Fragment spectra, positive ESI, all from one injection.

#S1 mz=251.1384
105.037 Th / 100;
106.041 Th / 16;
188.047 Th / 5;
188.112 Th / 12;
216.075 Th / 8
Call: Tentative composition C13H19N2O3+. Much of the strong signal is not assigned to this ion. Retention time: 89 s.

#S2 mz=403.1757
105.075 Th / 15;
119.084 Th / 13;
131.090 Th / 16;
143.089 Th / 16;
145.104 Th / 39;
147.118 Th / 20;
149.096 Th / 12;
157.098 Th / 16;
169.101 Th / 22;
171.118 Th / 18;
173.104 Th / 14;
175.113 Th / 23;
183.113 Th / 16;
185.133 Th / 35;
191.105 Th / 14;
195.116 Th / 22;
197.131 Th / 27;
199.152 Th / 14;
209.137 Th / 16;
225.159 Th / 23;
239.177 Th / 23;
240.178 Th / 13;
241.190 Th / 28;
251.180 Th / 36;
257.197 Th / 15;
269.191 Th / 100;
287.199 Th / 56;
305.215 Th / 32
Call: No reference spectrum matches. No confident formula. Small ions: 171.118 C13H15+, 147.118 C11H15+. Retention time: 150 s.

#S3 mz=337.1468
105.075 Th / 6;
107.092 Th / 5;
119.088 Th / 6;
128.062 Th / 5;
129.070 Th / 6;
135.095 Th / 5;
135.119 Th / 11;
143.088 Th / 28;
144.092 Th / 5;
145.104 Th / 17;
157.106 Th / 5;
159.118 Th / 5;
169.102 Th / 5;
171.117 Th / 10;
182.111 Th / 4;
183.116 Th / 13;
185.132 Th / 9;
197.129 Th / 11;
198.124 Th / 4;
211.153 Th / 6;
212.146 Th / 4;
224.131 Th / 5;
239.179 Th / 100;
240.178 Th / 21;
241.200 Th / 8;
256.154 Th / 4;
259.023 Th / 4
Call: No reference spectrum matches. No confident formula. Small ions: 171.117 C13H15+, 129.070 C10H9+. Retention time: 174 s.

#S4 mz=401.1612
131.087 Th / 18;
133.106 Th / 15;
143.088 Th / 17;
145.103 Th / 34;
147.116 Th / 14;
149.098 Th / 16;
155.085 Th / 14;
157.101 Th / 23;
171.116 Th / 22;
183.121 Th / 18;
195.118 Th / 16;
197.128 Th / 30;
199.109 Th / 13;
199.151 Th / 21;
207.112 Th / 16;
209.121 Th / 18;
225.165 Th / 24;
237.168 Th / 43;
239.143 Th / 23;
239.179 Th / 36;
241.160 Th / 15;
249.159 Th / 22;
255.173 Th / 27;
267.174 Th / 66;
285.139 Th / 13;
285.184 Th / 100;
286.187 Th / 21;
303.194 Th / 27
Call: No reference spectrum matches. No confident formula. Small ions: 157.101 C12H13+, 155.085 C12H11+. Retention time: 178 s.

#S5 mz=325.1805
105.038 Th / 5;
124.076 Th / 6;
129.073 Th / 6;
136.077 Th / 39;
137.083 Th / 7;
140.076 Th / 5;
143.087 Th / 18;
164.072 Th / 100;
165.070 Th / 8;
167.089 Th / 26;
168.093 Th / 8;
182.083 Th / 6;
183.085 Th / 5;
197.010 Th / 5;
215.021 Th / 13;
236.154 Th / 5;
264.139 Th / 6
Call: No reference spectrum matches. No confident formula. Small ions: 143.087 C11H11+, 136.077 C8H10NO+. Often a marker: 136.077 (tyrosine immonium); isomers are possible. Retention time: 181 s.

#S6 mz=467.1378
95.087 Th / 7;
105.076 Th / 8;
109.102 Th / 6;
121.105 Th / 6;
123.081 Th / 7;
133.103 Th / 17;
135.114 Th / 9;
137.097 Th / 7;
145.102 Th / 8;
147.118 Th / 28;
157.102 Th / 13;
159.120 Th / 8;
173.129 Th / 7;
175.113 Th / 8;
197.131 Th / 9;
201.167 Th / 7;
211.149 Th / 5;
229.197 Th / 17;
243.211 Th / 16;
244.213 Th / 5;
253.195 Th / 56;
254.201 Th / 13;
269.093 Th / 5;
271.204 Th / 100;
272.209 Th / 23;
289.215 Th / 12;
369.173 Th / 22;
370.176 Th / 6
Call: Tentative composition C19H31O9S2+. Retention time: 198 s.

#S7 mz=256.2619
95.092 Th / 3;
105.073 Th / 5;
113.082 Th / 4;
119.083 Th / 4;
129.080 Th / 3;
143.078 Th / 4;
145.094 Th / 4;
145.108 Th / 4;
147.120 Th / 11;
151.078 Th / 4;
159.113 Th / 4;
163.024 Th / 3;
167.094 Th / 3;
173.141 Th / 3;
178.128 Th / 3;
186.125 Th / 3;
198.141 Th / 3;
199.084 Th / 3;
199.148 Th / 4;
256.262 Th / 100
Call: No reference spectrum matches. No confident formula. Retention time: 202 s.

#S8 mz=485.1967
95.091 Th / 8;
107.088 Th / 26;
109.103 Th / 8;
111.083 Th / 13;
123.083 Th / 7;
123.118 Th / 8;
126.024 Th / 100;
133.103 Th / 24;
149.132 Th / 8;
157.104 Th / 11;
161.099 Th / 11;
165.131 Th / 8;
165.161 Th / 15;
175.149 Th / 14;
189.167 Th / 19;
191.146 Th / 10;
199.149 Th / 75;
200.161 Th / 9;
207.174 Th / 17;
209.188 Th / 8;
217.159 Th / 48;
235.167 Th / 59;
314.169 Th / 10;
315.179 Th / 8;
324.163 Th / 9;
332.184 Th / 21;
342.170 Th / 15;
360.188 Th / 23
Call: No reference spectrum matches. No confident formula. Small ions: 149.132 C11H17+, 123.118 C9H15+. Retention time: 203 s.

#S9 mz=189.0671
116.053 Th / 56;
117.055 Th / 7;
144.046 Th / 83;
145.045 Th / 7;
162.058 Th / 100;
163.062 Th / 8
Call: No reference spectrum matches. No confident formula. Losses from the precursor: HCN to 162.058, CH3NO to 144.046. Retention time: 207 s.

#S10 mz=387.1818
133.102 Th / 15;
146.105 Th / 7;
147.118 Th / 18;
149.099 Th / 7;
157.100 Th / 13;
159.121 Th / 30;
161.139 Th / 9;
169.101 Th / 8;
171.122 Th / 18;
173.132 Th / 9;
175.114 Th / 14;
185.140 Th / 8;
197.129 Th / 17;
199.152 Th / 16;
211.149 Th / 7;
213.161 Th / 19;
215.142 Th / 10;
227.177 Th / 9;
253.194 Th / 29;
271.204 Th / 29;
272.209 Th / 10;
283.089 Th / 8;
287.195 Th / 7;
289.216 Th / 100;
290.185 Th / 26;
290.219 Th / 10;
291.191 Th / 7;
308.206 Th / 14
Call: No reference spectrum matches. No confident formula. Small ions: 147.118 C11H15+, 133.102 C10H13+. Retention time: 207 s.

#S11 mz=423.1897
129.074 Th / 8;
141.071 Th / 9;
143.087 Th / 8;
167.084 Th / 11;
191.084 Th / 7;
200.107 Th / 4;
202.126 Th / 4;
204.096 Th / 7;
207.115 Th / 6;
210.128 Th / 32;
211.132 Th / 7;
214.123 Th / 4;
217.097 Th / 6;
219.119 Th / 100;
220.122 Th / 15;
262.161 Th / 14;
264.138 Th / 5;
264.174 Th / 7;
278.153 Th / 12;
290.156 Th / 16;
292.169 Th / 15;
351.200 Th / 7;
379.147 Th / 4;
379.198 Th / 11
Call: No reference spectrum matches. No confident formula. Small ions: 143.087 C11H11+, 141.071 C11H9+. Retention time: 211 s.

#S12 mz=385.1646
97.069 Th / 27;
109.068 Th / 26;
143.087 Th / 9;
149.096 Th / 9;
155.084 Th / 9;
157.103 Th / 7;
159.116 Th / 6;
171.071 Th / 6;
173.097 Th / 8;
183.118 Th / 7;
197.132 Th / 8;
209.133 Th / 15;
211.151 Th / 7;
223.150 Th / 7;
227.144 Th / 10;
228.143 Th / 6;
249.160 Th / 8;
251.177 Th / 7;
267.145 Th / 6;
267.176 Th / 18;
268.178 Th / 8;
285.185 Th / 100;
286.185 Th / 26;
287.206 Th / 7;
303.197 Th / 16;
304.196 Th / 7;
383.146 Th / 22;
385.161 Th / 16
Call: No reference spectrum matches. No confident formula. Small ions: 157.103 C12H13+. Retention time: 215 s.

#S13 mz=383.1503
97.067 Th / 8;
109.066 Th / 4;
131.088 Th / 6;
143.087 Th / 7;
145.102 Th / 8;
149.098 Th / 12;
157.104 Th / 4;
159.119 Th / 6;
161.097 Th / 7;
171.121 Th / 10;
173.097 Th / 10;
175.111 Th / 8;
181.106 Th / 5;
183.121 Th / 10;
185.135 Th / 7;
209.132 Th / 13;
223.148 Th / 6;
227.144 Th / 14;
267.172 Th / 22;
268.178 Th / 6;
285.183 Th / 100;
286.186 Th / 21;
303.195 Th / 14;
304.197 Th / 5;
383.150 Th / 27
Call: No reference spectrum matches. No confident formula. Losses from the precursor: SO3 to 303.195. Small ions: 145.102 C11H13+, 143.087 C11H11+. Retention time: 215 s.

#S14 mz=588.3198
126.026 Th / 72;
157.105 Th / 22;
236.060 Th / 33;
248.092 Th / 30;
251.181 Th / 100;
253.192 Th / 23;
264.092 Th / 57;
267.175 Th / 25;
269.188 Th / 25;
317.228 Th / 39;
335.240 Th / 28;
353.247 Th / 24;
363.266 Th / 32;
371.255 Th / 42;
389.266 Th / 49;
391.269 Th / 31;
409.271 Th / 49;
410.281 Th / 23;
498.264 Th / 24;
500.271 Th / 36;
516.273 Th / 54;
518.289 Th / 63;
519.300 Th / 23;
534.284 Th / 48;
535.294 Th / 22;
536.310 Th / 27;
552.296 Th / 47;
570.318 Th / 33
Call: Tentative composition C29H50NO9S+. This scan alone may not settle the call. Retention time: 221 s.
Peak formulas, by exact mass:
- 535.294 = C26H47O9S+ (loss of C3H3N)
- 500.271 = C25H42NO7S+ (loss of C4H8O2)
- 498.264 = C26H42O7S+•
- 410.281 = C27H38O3+•
- 335.240 = C21H35OS+
- 317.228 = C24H29+
- 267.175 = C19H23O+
- 264.092 = C10H18NO5S+
- 251.181 = C19H23+
- 248.092 = C13H14NO4+
- 236.060 = C8H14NO5S+
- 157.105 = C9H17S+

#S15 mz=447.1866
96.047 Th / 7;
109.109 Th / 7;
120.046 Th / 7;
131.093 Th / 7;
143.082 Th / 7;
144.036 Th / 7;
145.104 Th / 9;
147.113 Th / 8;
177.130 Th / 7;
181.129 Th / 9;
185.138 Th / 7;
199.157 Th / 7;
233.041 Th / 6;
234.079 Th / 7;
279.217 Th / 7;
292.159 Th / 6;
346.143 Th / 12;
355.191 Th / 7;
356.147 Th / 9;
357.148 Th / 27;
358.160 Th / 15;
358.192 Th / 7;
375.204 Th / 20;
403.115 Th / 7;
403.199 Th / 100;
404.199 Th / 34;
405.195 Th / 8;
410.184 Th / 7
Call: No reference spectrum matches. No confident formula. Losses from the precursor: CO2 to 403.199. Small ions: 147.113 C6H15N2O2+, 143.082 C6H11N2O2+. Retention time: 221 s.

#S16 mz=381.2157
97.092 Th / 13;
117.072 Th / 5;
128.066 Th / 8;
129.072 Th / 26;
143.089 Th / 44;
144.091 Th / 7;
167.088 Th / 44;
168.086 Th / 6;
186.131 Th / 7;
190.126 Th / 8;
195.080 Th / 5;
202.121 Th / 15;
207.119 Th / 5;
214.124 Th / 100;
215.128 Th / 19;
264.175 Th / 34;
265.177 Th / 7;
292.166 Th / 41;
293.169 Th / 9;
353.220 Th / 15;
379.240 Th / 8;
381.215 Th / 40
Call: The ion is C23H29N2O3+. Retention time: 251 s.

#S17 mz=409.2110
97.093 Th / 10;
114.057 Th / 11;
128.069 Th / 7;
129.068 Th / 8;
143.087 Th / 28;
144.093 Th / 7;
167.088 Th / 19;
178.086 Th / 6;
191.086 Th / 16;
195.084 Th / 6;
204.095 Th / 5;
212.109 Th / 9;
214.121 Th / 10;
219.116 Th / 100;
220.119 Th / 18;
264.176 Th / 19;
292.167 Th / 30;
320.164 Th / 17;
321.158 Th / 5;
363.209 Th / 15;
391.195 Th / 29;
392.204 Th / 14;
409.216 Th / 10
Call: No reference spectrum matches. No confident formula. Losses from the precursor: CH2O2 to 363.209. Small ions: 143.087 C11H11+. Retention time: 256 s.

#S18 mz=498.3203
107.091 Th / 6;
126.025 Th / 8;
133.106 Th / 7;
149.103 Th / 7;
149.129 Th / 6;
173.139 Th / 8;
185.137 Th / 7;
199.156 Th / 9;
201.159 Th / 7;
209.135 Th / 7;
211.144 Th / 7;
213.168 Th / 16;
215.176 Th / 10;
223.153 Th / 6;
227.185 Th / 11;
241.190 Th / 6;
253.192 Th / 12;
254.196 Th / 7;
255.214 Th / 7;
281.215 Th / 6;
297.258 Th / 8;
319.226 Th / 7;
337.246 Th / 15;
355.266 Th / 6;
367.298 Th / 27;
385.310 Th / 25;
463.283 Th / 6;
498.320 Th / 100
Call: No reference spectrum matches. No confident formula. Small ions: 173.139 C7H17N4O+, 149.129 C6H17N2O2+. Retention time: 267 s.

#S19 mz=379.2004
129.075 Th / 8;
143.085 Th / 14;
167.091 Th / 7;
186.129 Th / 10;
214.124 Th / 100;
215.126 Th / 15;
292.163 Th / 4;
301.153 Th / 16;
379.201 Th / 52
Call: Likely formula C23H26N2O3 ([M+H]+, ion C23H27N2O3+). Retention time: 282 s.
Peak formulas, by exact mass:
- 379.201 = precursor
- 214.124 = C14H16NO+
- 186.129 = C13H16N+

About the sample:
Source given for the study: animalia
Instrument: maXis
Preparation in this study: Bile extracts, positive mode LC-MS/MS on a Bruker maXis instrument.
Material: bile
Method: positive mode LC-MS/MS, maXis
Data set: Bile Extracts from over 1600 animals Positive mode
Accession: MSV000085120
